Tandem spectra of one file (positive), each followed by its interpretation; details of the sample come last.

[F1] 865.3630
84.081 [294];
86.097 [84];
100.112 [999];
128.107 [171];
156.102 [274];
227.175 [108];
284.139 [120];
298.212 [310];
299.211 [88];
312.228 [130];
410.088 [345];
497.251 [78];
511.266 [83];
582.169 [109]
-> Fragments with one fitting formula: 128.107 C7H14NO+, 100.112 C6H14N+, 86.097 C5H12N+, 84.081 C5H10N+. Possible markers: 84.081 (lysine or pipecolate immonium). Elutes at 11.3 min.

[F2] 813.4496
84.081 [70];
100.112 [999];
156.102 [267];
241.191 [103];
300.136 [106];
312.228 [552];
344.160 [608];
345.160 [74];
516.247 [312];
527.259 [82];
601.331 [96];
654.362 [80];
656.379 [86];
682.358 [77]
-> Fragments with one fitting formula: 100.112 C6H14N+, 84.081 C5H10N+. Elutes at 11.3 min.

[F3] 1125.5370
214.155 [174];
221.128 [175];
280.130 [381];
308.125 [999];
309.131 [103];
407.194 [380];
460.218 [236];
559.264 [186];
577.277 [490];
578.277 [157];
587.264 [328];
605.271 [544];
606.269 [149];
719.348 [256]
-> Not annotated. Elutes at 11.4 min.

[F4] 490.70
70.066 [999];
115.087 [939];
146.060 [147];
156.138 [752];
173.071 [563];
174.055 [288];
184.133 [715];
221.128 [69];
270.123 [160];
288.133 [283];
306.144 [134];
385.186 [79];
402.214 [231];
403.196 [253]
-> Fragments with one fitting formula: 156.138 C9H18NO+, 115.087 C5H11N2O+, 70.066 C4H8N+. Possible markers: 70.066 (proline immonium). Elutes at 11.4 min.

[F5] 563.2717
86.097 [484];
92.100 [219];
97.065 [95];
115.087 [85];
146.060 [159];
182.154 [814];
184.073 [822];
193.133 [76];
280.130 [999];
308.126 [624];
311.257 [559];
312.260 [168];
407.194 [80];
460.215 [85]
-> Fragments with one fitting formula: 115.087 C5H11N2O+, 97.065 C6H9O+, 86.097 C5H12N+. Elutes at 11.4 min.

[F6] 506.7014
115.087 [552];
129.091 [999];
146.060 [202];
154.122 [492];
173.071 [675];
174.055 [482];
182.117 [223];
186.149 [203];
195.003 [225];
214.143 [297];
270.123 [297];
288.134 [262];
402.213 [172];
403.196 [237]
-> Fragments with one fitting formula: 129.091 C7H13O2+, 115.087 C5H11N2O+. Elutes at 11.4 min.

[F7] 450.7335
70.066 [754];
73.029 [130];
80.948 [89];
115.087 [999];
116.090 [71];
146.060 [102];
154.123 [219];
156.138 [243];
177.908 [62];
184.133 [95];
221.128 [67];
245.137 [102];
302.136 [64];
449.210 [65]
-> Fragments with one fitting formula: 156.138 C9H18NO+, 115.087 C5H11N2O+, 73.029 C3H5O2+, 70.066 C4H8N+. Possible markers: 70.066 (proline immonium). Elutes at 11.4 min.

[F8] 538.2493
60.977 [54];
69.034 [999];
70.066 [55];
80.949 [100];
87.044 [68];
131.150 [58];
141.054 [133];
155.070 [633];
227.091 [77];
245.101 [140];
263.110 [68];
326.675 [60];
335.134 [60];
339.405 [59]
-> Fragments with one fitting formula: 87.044 C4H7O2+, 70.066 C4H8N+, 69.034 C4H5O+. Elutes at 11.5 min.

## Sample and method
Species: Theonella swinhoei
Acquired on: Q Exactive
Preparation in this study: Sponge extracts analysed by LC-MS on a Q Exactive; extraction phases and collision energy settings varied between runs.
Material: sponge tissue
Project: Theonella swinhoei (white chemotype)
MassIVE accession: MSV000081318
